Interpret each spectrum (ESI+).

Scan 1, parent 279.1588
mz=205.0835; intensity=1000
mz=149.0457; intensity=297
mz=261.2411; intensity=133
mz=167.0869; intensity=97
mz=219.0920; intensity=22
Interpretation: Composition C16H23O4+; not identified further. This scan alone may not settle the call. Much of the strong signal is not assigned to this ion. Elutes at 22.5 min.

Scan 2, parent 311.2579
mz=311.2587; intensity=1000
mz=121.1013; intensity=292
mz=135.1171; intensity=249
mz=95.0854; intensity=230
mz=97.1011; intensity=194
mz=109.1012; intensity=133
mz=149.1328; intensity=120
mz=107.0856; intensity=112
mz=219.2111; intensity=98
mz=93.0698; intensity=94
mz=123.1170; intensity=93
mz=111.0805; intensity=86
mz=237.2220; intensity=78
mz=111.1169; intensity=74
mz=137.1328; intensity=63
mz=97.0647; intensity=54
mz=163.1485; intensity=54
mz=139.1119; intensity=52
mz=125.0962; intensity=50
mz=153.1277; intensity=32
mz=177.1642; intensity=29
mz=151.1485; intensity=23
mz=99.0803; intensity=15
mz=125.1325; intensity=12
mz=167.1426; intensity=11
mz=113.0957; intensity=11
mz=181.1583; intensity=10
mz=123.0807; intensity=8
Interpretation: Assigned ions: 149.1328 C11H17+, 135.1171 C10H15+, 121.1013 C9H13+, 109.1012 C8H13+, 97.1011 C7H13+, 95.0854 C7H11+. Composition C19H35O3+; not identified further. Elutes at 22.4 min.

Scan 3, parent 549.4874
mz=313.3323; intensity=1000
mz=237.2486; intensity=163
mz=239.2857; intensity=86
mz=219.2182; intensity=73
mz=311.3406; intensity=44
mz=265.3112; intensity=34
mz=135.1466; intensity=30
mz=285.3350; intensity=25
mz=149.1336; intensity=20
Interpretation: Composition C35H65O4+; not identified further. This scan alone may not settle the call. Elutes at 22.4 min.

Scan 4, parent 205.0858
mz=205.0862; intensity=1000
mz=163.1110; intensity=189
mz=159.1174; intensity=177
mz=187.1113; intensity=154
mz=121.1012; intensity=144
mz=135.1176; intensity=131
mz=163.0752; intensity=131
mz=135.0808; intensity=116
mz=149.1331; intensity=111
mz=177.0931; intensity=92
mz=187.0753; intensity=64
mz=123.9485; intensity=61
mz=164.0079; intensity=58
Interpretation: Composition C12H13O3+; not identified further. Possibly formed in the source. Elutes at 22.1 min.

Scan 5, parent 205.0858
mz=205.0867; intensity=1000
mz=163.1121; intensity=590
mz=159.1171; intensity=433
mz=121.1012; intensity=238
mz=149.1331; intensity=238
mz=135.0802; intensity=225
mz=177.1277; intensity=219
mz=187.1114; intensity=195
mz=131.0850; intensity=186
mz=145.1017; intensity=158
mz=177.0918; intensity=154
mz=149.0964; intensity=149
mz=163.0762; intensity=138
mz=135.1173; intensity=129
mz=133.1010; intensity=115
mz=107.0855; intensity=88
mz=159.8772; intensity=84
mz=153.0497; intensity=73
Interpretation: Best ion formula, uncertain: C12H13O3+. This scan alone may not settle the call. Elutes at 21.5 min.

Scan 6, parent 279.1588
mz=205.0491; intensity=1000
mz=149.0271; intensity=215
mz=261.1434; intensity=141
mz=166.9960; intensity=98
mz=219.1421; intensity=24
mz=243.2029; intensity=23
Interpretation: Composition C16H23O4+; not identified further. This scan alone may not settle the call. Much of the strong signal is not assigned to this ion. Elutes at 22.1 min.

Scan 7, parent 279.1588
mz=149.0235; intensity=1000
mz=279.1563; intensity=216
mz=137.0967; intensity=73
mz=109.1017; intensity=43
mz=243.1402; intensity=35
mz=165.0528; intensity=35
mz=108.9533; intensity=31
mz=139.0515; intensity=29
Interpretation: Tentatively Dibutyl phthalate, CCCCOC(=O)c1ccccc1C(=O)OCCCC or a related isomer (C16H22O4, [M+H]+). Likely class: Benzene and substituted derivatives. Elutes at 21.5 min.
Candidates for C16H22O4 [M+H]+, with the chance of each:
- Dibutyl phthalate, CCCCOC(=O)c1ccccc1C(=O)OCCCC: 51%
- Diisobutyl phthalate, CC(C)COC(=O)c1ccccc1C(=O)OCC(C)C: 7%
- MEHP, CCCCC(CC)COC(=O)c1ccccc1C(=O)O: 5%
- not listed: 37%

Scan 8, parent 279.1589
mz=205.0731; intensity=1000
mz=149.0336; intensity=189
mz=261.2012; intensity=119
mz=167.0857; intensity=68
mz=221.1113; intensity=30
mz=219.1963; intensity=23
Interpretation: Composition C16H23O4+; not identified further. This scan alone may not settle the call. Much of the strong signal is not assigned to this ion. Elutes at 21.8 min.

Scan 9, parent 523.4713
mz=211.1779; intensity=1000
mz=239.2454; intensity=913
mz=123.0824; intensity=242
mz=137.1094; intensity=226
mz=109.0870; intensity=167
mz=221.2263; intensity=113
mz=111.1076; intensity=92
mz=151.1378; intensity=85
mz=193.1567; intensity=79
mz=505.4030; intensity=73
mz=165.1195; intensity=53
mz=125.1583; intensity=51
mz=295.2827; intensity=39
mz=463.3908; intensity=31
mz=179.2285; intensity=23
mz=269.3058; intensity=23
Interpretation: Composition C33H63O4+; not identified further. This scan alone may not settle the call. Much of the strong signal is not assigned to this ion. Elutes at 22.1 min.

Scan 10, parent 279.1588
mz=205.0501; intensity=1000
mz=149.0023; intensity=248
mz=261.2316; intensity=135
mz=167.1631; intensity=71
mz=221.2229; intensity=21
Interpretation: Composition C16H23O4+; not identified further. This scan alone may not settle the call. Much of the strong signal is not assigned to this ion. Elutes at 21.5 min.

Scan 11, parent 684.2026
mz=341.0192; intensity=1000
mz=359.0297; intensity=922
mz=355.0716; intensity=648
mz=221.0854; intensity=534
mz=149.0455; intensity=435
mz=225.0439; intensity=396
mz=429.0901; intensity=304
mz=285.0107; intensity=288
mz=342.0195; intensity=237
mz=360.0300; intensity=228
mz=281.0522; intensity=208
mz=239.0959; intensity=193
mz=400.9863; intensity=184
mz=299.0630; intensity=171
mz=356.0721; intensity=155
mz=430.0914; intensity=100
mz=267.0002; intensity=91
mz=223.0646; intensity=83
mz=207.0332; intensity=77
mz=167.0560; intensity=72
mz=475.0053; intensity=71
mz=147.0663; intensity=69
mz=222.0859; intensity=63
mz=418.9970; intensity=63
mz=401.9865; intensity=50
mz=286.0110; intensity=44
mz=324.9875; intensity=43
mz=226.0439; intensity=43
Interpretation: Low-mass fragments fit 149.0455 C6H5N4O+, 147.0663 C7H7N4+. Elutes at 21.8 min.

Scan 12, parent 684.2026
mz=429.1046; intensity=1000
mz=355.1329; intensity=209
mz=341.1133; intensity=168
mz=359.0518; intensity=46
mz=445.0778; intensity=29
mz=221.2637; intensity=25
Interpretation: Likely siloxane background ion. This scan alone may not settle the call. Elutes at 21.8 min.

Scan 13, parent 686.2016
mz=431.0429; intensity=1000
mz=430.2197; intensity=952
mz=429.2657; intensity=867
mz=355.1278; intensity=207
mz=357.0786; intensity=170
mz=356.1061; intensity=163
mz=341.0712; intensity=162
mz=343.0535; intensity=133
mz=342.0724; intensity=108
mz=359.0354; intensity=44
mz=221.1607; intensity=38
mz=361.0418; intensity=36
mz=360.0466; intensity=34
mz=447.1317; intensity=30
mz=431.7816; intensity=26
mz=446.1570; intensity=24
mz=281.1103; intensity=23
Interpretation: Likely siloxane background ion. This scan alone may not settle the call. Elutes at 21.8 min.

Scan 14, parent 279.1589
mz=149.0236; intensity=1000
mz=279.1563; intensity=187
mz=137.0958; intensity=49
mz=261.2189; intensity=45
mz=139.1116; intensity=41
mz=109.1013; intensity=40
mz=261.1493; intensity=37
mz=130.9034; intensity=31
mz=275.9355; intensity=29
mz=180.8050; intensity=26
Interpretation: Tentatively Dibutyl phthalate, CCCCOC(=O)c1ccccc1C(=O)OCCCC or a related isomer (C16H22O4, [M+H]+). Likely class: Benzene and substituted derivatives. Elutes at 21.8 min.
Candidates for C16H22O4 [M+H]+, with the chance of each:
- Dibutyl phthalate, CCCCOC(=O)c1ccccc1C(=O)OCCCC: 51%
- Diisobutyl phthalate, CC(C)COC(=O)c1ccccc1C(=O)OCC(C)C: 7%
- MEHP, CCCCC(CC)COC(=O)c1ccccc1C(=O)O: 5%
- not listed: 37%

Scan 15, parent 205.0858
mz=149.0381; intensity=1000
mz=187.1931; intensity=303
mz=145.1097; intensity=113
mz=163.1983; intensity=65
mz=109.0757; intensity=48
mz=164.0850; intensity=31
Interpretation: Best ion formula, uncertain: C12H13O3+. This scan alone may not settle the call. Elutes at 21.5 min.

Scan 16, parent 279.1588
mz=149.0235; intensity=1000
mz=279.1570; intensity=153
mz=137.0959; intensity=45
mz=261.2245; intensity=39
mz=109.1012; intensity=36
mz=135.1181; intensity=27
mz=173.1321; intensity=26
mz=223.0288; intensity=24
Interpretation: Tentatively Dibutyl phthalate, CCCCOC(=O)c1ccccc1C(=O)OCCCC or a related isomer (C16H22O4, [M+H]+). Likely class: Benzene and substituted derivatives. Elutes at 22.1 min.
Candidates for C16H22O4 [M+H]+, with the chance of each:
- Dibutyl phthalate, CCCCOC(=O)c1ccccc1C(=O)OCCCC: 51%
- Diisobutyl phthalate, CC(C)COC(=O)c1ccccc1C(=O)OCC(C)C: 7%
- MEHP, CCCCC(CC)COC(=O)c1ccccc1C(=O)O: 5%
- not listed: 37%

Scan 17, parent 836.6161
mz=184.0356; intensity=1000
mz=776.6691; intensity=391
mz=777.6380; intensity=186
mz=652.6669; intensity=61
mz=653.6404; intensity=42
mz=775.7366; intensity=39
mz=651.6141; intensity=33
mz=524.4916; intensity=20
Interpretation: Best ion formula, uncertain: C48H87NO8P+. Elutes at 21.5 min.

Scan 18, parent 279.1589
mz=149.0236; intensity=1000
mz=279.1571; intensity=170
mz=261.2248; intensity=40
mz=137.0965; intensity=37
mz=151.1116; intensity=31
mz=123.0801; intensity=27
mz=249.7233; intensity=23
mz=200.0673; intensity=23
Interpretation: Tentatively Dibutyl phthalate, CCCCOC(=O)c1ccccc1C(=O)OCCCC or a related isomer (C16H22O4, [M+H]+). Likely class: Benzene and substituted derivatives. Elutes at 21.9 min.
Candidates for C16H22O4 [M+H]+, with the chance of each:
- Dibutyl phthalate, CCCCOC(=O)c1ccccc1C(=O)OCCCC: 51%
- Diisobutyl phthalate, CC(C)COC(=O)c1ccccc1C(=O)OCC(C)C: 7%
- MEHP, CCCCC(CC)COC(=O)c1ccccc1C(=O)O: 5%
- not listed: 37%

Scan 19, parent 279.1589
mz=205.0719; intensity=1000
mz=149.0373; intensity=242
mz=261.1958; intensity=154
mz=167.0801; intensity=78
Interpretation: Composition C16H23O4+; not identified further. This scan alone may not settle the call. Much of the strong signal is not assigned to this ion. Elutes at 21.9 min.

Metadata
Source: Homo sapiens
Mass spectrometer: LTQ Orbitrap Velos
Preparation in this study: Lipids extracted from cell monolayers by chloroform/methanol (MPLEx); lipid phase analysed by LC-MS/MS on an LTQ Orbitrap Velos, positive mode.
Sample metadata: time: 0 h; method: lipidomics LC-MS/MS positive mode, LTQ Orbitrap Velos; treatment: Ebola virus infection; material: hepatocarcinoma cell line cells; extract: chloroform/methanol lipid phase (MPLEx)
Project: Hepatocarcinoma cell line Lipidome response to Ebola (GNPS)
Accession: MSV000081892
